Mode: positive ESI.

{"spectrum": "F1", "pepmass": 558.4881, "x": [556.5155,555.3796,305.2430,303.2329,260.2439,259.2427,258.2303,257.2672,257.2261,256.2642,234.9038,201.1654,179.1097,155.0679], "y": [13,5,10,15,5,4,6,13,26,100,6,10,7,5], "annotation": ["","","","C20H31O2+","","C19H31+","","","C19H29+","C16H34NO+","","C15H21+","",""]}
Assignment: Tentative composition C36H64NO3+. Confidence 0.54. Retention 7.2 min.

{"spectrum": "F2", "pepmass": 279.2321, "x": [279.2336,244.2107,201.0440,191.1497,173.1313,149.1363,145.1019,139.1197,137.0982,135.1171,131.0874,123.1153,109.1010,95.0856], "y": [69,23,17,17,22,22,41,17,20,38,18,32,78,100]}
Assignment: The ion is C18H31O2+. Retention 7.1 min.

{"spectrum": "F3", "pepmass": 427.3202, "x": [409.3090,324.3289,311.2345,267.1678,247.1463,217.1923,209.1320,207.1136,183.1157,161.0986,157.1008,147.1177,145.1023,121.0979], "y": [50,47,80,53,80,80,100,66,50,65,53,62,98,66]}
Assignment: The ion is C28H43O3+. Much of the strong signal is not assigned to this ion. Retention 6.7 min.

{"spectrum": "F4", "pepmass": 510.3361, "x": [508.5825,343.2014,296.2065,295.2055,265.1588,240.1471,239.1437,239.0925,192.1469,191.1437,181.0857,161.0956,159.1198,105.0690], "y": [7,19,13,43,9,15,100,6,7,31,6,35,6,10], "annotation": ["","","","C21H27O+","C19H21O+","","C17H19O+","","","C13H19O+","","C11H13O+","","C8H9+"]}
Assignment: Ion C35H44NO2+, likely [M+NH4]+ of C35H40O2; structure open. Confidence 0.79. Retention 7.5 min.

{"spectrum": "F5", "pepmass": 270.2789, "x": [270.2789,231.0907,214.2156,159.1608,158.1825,158.1545,152.0435,145.1044,145.0199,142.1253,124.9875,121.1020,102.0889,95.0935], "y": [100,5,10,7,5,55,4,5,5,6,5,8,10,7], "annotation": ["C17H36NO+ (precursor)","","C13H28NO+","","","C9H20NO+","","","","","","C9H13+","",""]}
Assignment: Ion C17H36NO+, likely [M+H]+ of C17H35NO; structure open. Confidence 0.82. Retention 6.8 min.
Ranked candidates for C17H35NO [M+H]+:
  N-octylnonanamide, CCCCCCCCNC(=O)CCCCCCCC, p=17%
  N-dodecylpentanamide, CCCCCCCCCCCCNC(=O)CCCC, p=9%
  not listed, p=74%

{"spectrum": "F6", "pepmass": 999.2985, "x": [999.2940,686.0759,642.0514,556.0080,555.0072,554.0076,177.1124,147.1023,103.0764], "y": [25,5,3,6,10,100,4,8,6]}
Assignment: Fragments with one fitting formula: 147.1023 C7H15O3+, 103.0764 C5H11O2+. Formula: undetermined. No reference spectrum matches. Retention 7.2 min.

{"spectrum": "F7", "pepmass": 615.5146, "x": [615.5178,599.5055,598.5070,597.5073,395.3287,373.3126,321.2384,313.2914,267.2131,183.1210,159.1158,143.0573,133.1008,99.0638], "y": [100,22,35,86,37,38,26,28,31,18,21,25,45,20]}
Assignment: Mass differences fit H2O to 597.5073. Formula: undetermined. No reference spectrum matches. Retention 6.9 min.

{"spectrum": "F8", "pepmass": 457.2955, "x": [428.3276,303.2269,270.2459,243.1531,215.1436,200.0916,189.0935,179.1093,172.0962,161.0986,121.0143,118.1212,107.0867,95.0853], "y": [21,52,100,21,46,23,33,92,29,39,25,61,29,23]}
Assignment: Fragments with one fitting formula: 107.0867 C8H11+, 95.0853 C7H11+. Formula: undetermined. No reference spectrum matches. Retention 7.0 min.

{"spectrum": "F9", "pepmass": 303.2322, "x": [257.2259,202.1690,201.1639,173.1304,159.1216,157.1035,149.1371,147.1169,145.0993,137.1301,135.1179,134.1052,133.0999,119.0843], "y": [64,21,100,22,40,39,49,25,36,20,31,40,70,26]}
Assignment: The ion is C20H31O2+. Much of the strong signal is not assigned to this ion. Retention 7.0 min.

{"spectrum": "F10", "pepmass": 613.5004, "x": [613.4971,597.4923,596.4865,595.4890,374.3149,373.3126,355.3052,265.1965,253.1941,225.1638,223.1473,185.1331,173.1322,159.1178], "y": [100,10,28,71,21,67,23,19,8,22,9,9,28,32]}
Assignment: Mass differences fit H2O to 595.4890. Fragments with one fitting formula: 159.1178 C12H15+. Formula: undetermined. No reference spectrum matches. Retention 6.6 min.

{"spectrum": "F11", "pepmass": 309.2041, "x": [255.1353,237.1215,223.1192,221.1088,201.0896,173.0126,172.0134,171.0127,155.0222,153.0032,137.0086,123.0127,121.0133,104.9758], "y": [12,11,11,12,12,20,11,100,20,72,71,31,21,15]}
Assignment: Formula: undetermined. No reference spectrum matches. Retention 6.8 min.

{"spectrum": "F12", "pepmass": 702.4413, "x": [686.4269,685.4180,561.4835,457.2799,439.2727,339.1792,311.2976,229.1411,212.1342,211.1343,179.0025,147.0653,129.0540,111.0440], "y": [17,21,20,39,27,17,20,60,15,100,17,13,21,34], "annotation": ["C36H62O12+•","C36H61O12+","","C24H41O8+","C24H39O7+","C18H27O6+","","","","C12H19O3+","","C6H11O4+","C6H9O3+","C6H7O2+"]}
Assignment: Ion C36H64NO12+, likely [M+NH4]+ of C36H60O12; structure open. This scan alone may not settle the call. Confidence 0.72. Retention 7.3 min.

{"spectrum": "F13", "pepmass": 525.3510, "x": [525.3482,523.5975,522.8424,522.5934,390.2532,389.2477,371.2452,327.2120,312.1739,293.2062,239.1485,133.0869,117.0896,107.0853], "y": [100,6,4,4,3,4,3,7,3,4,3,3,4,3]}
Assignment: Fragments with one fitting formula: 107.0853 C8H11+. Formula: undetermined. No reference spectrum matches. Retention 7.1 min.

{"spectrum": "F14", "pepmass": 331.2844, "x": [315.0968,313.2755,257.2461,239.2347,239.0663,224.1305,155.0196,149.1310,133.0694,123.1182,109.1020,103.0781,97.1037,95.0864], "y": [9,29,16,22,9,11,9,19,11,11,58,9,10,100], "annotation": ["","C19H37O3+","C16H33O2+","","","","","","","C9H15+","C8H13+","","","C7H11+"]}
Assignment: A weak lead: MG 16:0, C19H38O4, [M+H]+. Confidence 0.57. Retention 7.3 min.

{"spectrum": "F15", "pepmass": 287.2004, "x": [242.1985,241.1946,185.1337,158.1068,157.1020], "y": [23,100,8,4,31], "annotation": ["","C18H25+","C14H17+","","C12H13+"]}
Assignment: Tentative composition C19H27O2+. Confidence 0.61. Retention 6.7 min.

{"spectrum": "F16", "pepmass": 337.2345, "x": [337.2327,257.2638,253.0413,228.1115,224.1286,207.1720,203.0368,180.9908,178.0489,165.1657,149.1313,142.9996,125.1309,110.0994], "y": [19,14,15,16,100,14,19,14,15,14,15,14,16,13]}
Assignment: Formula: undetermined. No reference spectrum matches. Retention 7.5 min.

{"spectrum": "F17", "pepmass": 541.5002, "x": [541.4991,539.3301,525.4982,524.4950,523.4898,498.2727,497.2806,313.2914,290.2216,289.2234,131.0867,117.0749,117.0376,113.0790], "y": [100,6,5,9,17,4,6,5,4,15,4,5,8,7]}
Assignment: Mass differences fit H2O to 523.4898. Fragments with one fitting formula: 131.0867 C10H11+. Formula: undetermined. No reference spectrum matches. Retention 7.1 min.

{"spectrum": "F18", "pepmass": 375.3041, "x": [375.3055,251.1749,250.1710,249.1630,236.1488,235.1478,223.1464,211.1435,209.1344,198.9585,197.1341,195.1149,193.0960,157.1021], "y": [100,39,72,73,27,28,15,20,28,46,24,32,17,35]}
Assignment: Tentative composition C28H39+. Retention 7.4 min.

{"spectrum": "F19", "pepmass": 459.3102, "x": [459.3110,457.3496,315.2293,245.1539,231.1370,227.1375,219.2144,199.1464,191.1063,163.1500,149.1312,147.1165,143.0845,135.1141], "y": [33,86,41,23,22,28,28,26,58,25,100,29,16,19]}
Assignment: Tentative composition C28H43O5+. This scan alone may not settle the call. Retention 7.4 min.

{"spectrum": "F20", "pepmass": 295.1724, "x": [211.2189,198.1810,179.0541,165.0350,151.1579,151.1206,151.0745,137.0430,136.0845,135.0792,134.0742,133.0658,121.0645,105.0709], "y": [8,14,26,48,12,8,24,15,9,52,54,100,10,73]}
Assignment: Fragments with one fitting formula: 105.0709 C8H9+. Formula: undetermined. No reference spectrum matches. Retention 6.8 min.

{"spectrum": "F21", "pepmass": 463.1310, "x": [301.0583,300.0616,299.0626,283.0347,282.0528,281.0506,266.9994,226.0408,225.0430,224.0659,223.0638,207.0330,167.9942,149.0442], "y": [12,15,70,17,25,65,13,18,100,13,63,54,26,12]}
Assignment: Formula: undetermined. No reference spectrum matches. Retention 7.2 min.

{"spectrum": "F22", "pepmass": 637.3043, "x": [637.3047,583.2473,582.2460,581.2419,527.1860,526.1829,525.1791,469.1190,394.0878,393.0866,338.0265,337.0243,239.0486,147.1185], "y": [27,5,26,100,4,15,46,12,7,44,6,50,8,9], "annotation": ["C33H51O8P2+ (precursor)","","","C29H43O8P2+","","","C25H35O8P2+","C21H27O8P2+","","C15H23O8P2+","","","",""]}
Assignment: Tentative composition C33H51O8P2+. Confidence 0.58. Retention 7.6 min.

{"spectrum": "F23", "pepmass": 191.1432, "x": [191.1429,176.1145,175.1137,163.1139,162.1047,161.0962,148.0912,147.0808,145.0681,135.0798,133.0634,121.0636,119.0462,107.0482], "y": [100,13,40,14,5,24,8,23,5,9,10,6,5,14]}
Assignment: Tentative composition C13H19O+. This scan alone may not settle the call. Retention 6.8 min.

{"spectrum": "F24", "pepmass": 304.2271, "x": [242.1985,241.1956,171.0148,157.1019], "y": [22,100,4,12], "annotation": ["","C18H25+","","C12H13+"]}
Assignment: Tentative composition C19H30NO2+. This scan alone may not settle the call. Confidence 0.88. Retention 6.7 min.

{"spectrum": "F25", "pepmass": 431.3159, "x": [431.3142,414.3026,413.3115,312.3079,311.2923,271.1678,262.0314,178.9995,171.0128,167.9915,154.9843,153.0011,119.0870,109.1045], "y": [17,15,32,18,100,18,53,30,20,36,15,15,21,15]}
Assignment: Tentative composition C27H43O4+. Much of the strong signal is not assigned to this ion. Retention 6.9 min.

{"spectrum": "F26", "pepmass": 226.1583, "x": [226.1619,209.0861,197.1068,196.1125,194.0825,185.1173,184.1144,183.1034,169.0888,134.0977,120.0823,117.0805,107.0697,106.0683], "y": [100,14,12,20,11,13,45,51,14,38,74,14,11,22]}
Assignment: Fragments with one fitting formula: 134.0977 C9H12N+. Formula: undetermined. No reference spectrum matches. Retention 6.8 min.

{"spectrum": "F27", "pepmass": 282.2790, "x": [247.2425,240.2669,209.1939,149.1316,135.1177,125.0992,121.1014,114.0916,111.0786,107.0855,100.0765,97.1029,97.0644,95.0867], "y": [57,54,47,49,67,45,50,66,72,77,64,100,56,65], "annotation": ["C18H31+","C16H34N+","","C11H17+","C10H15+","","C9H13+","C6H12NO+","","C8H11+","C5H10NO+","","C6H9O+","C7H11+"]}
Assignment: The ion is C18H36NO+. Confidence 0.99. Retention 7.3 min.

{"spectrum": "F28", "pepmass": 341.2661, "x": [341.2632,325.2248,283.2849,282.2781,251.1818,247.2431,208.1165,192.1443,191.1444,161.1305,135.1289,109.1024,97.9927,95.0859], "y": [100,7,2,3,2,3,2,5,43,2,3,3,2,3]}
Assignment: Fragments with one fitting formula: 109.1024 C8H13+, 95.0859 C7H11+. Formula: undetermined. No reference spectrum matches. Retention 6.8 min.

{"spectrum": "F29", "pepmass": 479.2624, "x": [479.2651,367.1395,366.1257,319.1669,318.1633,317.1549,206.0367,205.0307,189.0510,188.0256,184.0908,183.0785,157.0616,156.0549], "y": [43,16,8,9,71,9,7,12,10,8,13,9,26,100], "annotation": ["C25H44NaO3S2+ (precursor)","C17H28NaO3S2+","","","C17H27NaO2S+•","C17H26NaO2S+","","","C9H10NaO3+","","","","C9H10NaO+",""]}
Assignment: Tentative composition C25H44NaO3S2+. Confidence 0.65. Retention 6.8 min.

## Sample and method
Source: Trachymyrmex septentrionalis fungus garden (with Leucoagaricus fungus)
Mass spectrometer: maXis
Sample metadata: method: UPLC C18 reversed phase, maXis Q-TOF, ESI positive; extract: dichloromethane-methanol 2:1; latitude and longitude as deposited: 33.08 N, 81.77 W; setting: Georgia (colony collection site); material: fungus garden; health: healthy
Dataset: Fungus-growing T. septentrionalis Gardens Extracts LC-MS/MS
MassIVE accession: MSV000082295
